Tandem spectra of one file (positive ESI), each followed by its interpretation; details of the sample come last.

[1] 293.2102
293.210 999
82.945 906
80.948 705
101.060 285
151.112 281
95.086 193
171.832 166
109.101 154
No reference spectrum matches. No confident formula. Fragments with one fitting formula: 151.112 C10H15O+, 109.101 C8H13+, 101.060 C5H9O2+, 95.086 C7H11+. Eluted at 3.6 min.

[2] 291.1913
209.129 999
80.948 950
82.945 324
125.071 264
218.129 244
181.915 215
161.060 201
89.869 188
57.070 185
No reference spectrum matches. No confident formula. Fragments with one fitting formula: 57.070 C4H9+. Eluted at 3.7 min.

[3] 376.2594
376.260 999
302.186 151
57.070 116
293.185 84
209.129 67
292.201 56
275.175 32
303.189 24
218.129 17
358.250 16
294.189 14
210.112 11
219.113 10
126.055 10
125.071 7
Assigned ions: 302.186 C17H24N3O2+, 209.129 C11H17N2O2+, 57.070 C4H9+. [M+H]+ of C21H33N3O3, probably CC(C)(C)C(=O)Nc1cc(NC(=O)C(C)(C)C)cc(NC(=O)C(C)(C)C)c1. Likely class: Benzene and substituted derivatives. (p = 0.76). Eluted at 3.7 min.
Ranked candidates for C21H33N3O3 [M+H]+: 0.76 CC(C)(C)C(=O)Nc1cc(NC(=O)C(C)(C)C)cc(NC(=O)C(C)(C)C)c1; 0.24 none of these

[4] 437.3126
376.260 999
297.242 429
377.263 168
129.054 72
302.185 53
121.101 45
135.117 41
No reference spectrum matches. Formula candidates: C23H41N4O4+ (81% of fragment height). Eluted at 3.7 min.

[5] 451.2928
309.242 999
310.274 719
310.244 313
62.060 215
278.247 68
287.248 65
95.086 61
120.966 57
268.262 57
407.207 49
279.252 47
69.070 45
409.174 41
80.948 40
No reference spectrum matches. No confident formula. Losses from the precursor: C2H8NO4P to 310.274. Fragments with one fitting formula: 95.086 C7H11+, 62.060 C2H8NO+. Eluted at 3.8 min.

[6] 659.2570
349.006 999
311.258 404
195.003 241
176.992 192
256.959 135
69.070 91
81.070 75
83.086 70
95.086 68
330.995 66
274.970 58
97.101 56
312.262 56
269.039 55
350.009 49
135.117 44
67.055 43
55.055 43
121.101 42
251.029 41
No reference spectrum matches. No confident formula. Fragments with one fitting formula: 97.101 C7H13+, 95.086 C7H11+, 83.086 C6H11+, 81.070 C6H9+, 69.070 C5H9+. Eluted at 3.8 min.

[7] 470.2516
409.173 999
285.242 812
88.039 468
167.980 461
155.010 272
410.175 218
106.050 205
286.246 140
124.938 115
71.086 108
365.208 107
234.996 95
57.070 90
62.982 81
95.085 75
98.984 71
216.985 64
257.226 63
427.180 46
Peaks explained: 285.242 C17H33O3+, 155.010 C3H8O5P+, 88.039 C3H6NO2+. Composition C20H41NO9P+; not identified further. Likely class: Glycerophospholipids. (p = 0.98). Eluted at 3.8 min.

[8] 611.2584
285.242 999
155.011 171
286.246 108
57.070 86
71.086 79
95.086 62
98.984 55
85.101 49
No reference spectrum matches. No confident formula. Fragments with one fitting formula: 95.086 C7H11+, 71.086 C5H11+, 57.070 C4H9+. Eluted at 3.8 min.

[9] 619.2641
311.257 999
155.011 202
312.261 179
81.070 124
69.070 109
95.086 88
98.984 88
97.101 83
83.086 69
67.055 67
Fragment formulas: 311.257 C19H35O3+, 155.011 C3H8O5P+, 81.070 C6H9+. Best ion formula, uncertain: C25H49O13P2+. (p = 0.70). Eluted at 3.8 min.

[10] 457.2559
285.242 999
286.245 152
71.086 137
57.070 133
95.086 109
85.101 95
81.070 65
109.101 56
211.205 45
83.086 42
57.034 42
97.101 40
Assigned ions: 285.242 C17H33O3+, 71.086 C5H11+, 57.070 C4H9+. Tentatively the lipid LPG 14:0 (C20H41O9P, [M+H]+). (p = 0.66). Eluted at 3.9 min.

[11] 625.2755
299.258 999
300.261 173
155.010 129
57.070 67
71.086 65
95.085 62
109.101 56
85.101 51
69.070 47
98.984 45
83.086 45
Best ion formula, uncertain: C24H51O14P2+. (p = 0.88). Eluted at 4.0 min.

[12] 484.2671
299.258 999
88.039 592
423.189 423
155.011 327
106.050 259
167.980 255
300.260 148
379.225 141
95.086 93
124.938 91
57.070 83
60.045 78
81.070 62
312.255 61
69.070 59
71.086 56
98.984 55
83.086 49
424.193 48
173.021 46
Tentatively the lipid LPS 15:0 (C21H42NO9P, [M+H]+). This scan alone may not settle the call. (p = 0.55). Eluted at 4.0 min.

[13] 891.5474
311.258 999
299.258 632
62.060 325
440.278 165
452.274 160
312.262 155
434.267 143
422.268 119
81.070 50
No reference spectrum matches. No confident formula. Fragments with one fitting formula: 81.070 C6H9+, 62.060 C2H8NO+. Eluted at 4.0 min.

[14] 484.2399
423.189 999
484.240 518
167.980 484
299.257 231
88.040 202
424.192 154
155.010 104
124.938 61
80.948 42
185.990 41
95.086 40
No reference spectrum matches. No confident formula. Fragments with one fitting formula: 88.040 C3H6NO2+. Eluted at 4.0 min.

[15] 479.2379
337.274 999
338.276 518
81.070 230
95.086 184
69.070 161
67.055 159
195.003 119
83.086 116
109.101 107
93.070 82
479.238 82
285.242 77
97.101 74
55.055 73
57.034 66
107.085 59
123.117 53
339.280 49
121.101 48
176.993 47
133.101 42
Composition C20H41NaO9P+; not identified further. This ion alone may not settle the call. Eluted at 4.0 min.

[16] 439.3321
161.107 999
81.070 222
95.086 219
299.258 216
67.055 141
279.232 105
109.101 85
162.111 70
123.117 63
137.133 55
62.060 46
Assigned ions: 161.107 C10H13N2+, 81.070 C6H9+. Best ion formula, uncertain: C28H43N2O2+. (p = 0.54). Eluted at 4.0 min.

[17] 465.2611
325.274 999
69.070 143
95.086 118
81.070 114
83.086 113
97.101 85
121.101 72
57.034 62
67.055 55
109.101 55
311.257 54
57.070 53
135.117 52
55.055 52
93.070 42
Tentatively the lipid LPG 16:1 (C22H43O9P, [M+H-H2O]+). This ion alone may not settle the call. (p = 0.57). Eluted at 4.1 min.

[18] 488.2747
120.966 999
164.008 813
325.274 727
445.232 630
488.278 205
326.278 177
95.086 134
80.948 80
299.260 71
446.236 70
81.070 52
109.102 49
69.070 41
Main product ions: 445.232 C20H39NaO7P+, 325.274 C20H37O3+, 164.008 C2H8NNaO4P+. Composition C22H44NNaO7P+; not identified further. Likely class: Glycerophospholipids. (p = 0.98). Eluted at 4.1 min.

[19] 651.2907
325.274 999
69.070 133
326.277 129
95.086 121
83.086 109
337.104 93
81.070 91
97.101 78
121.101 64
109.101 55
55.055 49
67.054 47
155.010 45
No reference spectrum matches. Formula candidates: C35H43N2O10+ (90% of fragment height). Fragments with one fitting formula: 97.101 C7H13+, 95.086 C7H11+, 83.086 C6H11+, 81.070 C6H9+, 69.070 C5H9+. Eluted at 4.2 min.

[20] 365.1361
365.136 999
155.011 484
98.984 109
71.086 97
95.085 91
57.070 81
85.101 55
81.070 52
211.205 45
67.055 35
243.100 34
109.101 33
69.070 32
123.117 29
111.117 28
Tentatively Di(propylene glycol) dibenzoate, CC(COCC(C)OC(=O)c1ccccc1)OC(=O)c1ccccc1 or a related isomer (C20H22O5, [M+Na]+). This ion alone may not settle the call. (p = 0.67). Eluted at 4.2 min.

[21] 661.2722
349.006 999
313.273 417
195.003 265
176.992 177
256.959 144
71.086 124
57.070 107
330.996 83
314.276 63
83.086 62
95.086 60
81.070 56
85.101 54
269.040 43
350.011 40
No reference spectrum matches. No confident formula. Fragments with one fitting formula: 95.086 C7H11+, 83.086 C6H11+, 81.070 C6H9+, 71.086 C5H11+, 57.070 C4H9+. Eluted at 4.2 min.

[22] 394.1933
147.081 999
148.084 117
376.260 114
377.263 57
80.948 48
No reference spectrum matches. Formula candidates: C25H29ClNO+ (44% of fragment height). Eluted at 4.3 min.

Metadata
Source: Leptospira
MS platform: Q Exactive
Preparation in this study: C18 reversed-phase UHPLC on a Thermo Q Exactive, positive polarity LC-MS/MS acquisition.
Study design: Leptospira was grown in two media (EMJH and a second medium, MM) and sampled after different cultivation times to determine how long cultivation is needed to detect enough molecules by mass spectrometry. Runs include a solvent blank, a standard mix and resuspension samples.
This injection: method: C18 RP-UHPLC Q Exactive positive mode; medium: EMJH medium
Tags: Metabolomics, Leptospira
